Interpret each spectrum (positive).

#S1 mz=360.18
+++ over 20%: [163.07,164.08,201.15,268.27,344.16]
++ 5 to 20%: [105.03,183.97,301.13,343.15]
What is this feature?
Best ion formula, uncertain: C20H26NO5+. Eluted at 1.0 min.

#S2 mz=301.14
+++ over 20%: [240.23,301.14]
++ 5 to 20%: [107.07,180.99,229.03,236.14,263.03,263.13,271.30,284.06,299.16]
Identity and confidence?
Best ion formula, uncertain: C16H22NaO4+. This ion alone may not settle the call. Eluted at 6.8 min.

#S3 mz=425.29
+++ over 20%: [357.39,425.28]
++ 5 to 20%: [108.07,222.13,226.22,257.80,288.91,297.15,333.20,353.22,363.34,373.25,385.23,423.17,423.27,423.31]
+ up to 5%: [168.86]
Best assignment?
The ion is C22H42NaO6+. This ion alone may not settle the call. Eluted at 7.8 min.

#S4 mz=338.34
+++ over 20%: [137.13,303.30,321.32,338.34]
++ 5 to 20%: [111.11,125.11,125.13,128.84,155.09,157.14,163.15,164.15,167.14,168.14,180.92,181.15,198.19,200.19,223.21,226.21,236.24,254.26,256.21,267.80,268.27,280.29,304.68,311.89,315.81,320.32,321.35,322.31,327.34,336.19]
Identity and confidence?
Best ion formula, uncertain: C22H44NO+. This scan alone may not settle the call. Eluted at 8.7 min.

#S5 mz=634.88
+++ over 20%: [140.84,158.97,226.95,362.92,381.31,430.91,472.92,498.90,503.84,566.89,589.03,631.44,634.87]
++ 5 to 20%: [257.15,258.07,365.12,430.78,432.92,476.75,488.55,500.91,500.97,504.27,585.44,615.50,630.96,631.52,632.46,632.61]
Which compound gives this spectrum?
Likely inorganic or metal-containing ion. Confidence 0.65. Eluted at 9.0 min.

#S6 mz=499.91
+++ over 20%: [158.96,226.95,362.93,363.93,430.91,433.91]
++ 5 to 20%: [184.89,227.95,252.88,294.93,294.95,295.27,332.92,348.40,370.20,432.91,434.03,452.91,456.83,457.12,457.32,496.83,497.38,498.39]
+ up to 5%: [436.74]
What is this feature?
Likely inorganic or metal-containing ion. Confidence 0.65. Eluted at 9.3 min.

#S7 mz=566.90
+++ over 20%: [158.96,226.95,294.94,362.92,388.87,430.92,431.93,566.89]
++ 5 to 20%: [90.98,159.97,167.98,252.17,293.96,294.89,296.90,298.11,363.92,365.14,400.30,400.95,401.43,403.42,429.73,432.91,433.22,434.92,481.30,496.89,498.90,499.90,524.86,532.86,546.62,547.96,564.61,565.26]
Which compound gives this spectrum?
Likely inorganic or metal-containing ion. Confidence 0.65. Eluted at 9.4 min.

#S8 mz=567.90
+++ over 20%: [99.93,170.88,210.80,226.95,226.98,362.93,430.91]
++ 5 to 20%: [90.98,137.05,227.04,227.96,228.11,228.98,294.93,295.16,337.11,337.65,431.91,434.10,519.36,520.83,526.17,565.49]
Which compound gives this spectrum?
Likely inorganic or metal-containing ion. Confidence 0.65. Eluted at 9.6 min.

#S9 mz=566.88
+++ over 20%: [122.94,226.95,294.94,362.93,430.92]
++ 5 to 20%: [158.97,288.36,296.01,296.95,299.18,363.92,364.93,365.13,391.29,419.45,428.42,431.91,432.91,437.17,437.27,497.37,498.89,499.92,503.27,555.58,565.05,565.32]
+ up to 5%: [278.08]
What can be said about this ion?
Likely inorganic or metal-containing ion. This scan alone may not settle the call. Confidence 0.69. Eluted at 9.8 min.

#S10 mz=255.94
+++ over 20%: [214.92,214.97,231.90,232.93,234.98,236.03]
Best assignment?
Likely inorganic or metal-containing ion. Confidence 0.65. Eluted at 10.5 min.

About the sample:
Organism or sample type: Homo sapiens
Instrument: maXis
Preparation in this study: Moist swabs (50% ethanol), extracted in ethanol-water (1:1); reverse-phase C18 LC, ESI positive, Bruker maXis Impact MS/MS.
Material: skin swab
Project: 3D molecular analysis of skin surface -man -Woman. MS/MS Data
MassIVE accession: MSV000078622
